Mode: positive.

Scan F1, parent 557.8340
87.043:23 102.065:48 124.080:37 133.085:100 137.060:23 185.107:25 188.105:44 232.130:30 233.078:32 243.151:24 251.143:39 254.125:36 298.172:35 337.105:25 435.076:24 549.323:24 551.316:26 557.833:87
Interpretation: Low-mass fragments fit 137.060 C8H9O2+, 133.085 C6H13O3+. Observed at 3.4 min.

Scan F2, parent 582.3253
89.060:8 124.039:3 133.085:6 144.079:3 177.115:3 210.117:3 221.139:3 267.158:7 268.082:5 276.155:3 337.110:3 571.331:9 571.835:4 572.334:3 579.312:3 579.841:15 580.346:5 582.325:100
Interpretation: Ion formula probably C28H49NNaO10+. This ion alone may not settle the call. Observed at 3.4 min.

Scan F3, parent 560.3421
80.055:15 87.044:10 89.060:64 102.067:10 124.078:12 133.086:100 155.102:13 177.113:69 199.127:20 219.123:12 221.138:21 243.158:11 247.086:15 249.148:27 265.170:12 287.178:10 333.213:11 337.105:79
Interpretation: Ion formula probably C28H50NO10+. A better scan would help confirm this. Observed at 3.4 min.

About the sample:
Organism: Homo sapiens
Acquired on: maXis
Preparation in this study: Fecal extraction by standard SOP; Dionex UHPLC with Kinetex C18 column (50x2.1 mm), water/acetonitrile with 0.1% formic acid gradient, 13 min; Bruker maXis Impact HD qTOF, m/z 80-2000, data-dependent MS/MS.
Sample metadata: material: feces
Dataset: Danone fermentation study
Tags: fecal, fermentation, fermented foods
